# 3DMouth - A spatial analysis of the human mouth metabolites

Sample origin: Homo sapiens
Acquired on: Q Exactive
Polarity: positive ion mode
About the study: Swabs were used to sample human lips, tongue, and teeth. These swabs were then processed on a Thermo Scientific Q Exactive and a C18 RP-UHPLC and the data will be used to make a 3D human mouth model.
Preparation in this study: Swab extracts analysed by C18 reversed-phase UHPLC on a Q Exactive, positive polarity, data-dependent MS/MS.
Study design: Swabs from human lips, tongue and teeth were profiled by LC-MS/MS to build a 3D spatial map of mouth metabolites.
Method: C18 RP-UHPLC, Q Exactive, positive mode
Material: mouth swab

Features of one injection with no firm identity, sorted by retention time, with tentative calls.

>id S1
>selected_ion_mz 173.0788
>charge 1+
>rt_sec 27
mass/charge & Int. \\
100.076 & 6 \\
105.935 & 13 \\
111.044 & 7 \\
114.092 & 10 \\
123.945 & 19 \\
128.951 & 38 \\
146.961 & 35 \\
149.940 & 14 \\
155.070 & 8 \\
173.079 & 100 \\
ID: Likely inorganic or metal-containing ion. A better scan would help confirm this. (p = 0.52)

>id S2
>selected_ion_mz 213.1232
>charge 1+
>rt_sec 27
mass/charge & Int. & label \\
80.050 & 18 & C5H6N+ \\
100.076 & 6 & C5H10NO+ \\
113.964 & 18 &  \\
116.071 & 62 & C5H10NO2+ loss of C5H7NO \\
117.074 & 4 &  \\
128.951 & 4 &  \\
131.976 & 11 &  \\
172.953 & 5 &  \\
190.966 & 4 &  \\
213.123 & 100 & C10H17N2O3+ precursor \\
ID: [M+H]+ of C10H16N2O3; a weak lead is Pro-Pro, O=C(O)C1CCCN1C(=O)C1CCCN1 or something close to it. Class: Carboxylic acids and derivatives. (p = 0.51).
Chance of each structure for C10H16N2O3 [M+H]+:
  Pro-Pro, O=C(O)C1CCCN1C(=O)C1CCCN1 (0.51)
  something else (0.49)

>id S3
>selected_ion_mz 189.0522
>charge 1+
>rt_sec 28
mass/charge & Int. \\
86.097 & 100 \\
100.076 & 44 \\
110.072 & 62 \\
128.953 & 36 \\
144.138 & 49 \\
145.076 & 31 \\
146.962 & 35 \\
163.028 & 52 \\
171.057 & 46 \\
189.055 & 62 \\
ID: No confident match or formula.

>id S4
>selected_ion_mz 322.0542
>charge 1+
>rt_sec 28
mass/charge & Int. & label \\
84.045 & 50 & C4H6NO+ \\
112.051 & 67 & C4H6N3O+ \\
114.128 & 29 &  \\
130.050 & 23 &  \\
152.059 & 30 &  \\
155.072 & 27 &  \\
173.081 & 45 &  \\
190.016 & 21 & C7H7KN2O2+• \\
217.107 & 100 &  \\
322.054 & 80 & C10H13KN5O5+ precursor \\
ID: Best ion formula, uncertain: C10H13KN5O5+. (p = 0.78)

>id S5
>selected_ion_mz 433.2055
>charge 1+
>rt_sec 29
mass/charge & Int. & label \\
83.050 & 6 & C5H7O+ \\
111.044 & 14 & C6H7O2+ \\
127.075 & 5 & C7H11O2+ \\
127.087 & 4 &  \\
155.070 & 100 &  \\
156.074 & 11 &  \\
173.081 & 22 &  \\
217.107 & 15 & C10H17O5+ \\
389.180 & 9 & C18H29O9+ loss of C2H4O \\
433.207 & 38 & C20H33O10+ precursor \\
ID: Tentatively 1,4,7,14,17,20-hexaoxacyclohexacosane-8,13,21,26-tetrone, O=C1CCCCC(=O)OCCOCCOC(=O)CCCCC(=O)OCCOCCO1 (C20H32O10, [M+H]+). Class: Carboxylic acids and derivatives. (p = 0.67).
Chance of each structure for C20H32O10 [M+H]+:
  1,4,7,14,17,20-hexaoxacyclohexacosane-8,13,21,26-tetrone, O=C1CCCCC(=O)OCCOCCOC(=O)CCCCC(=O)OCCOCCO1 (0.67)
  something else (0.33)

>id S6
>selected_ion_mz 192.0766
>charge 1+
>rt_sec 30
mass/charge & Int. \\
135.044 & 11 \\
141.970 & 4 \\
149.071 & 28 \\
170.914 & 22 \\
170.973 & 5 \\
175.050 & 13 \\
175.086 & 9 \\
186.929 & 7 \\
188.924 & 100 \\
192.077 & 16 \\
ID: Best ion formula, uncertain: C9H10N3O2+. Some main peaks are unassigned, so the spectrum may be mixed.

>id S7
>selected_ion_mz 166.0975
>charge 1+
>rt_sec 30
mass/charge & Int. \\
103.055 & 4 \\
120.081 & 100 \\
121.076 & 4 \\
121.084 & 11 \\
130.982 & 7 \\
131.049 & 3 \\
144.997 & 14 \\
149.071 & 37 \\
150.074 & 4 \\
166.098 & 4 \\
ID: Likely formula C8H11N3O ([M+H]+, ion C8H12N3O+).

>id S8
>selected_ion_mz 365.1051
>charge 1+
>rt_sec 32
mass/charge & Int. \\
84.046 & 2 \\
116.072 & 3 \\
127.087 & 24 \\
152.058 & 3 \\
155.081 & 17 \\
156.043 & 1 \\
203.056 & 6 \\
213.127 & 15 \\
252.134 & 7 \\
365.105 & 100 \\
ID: Best ion formula, uncertain: C12H22NaO11+. A better scan would help confirm this.
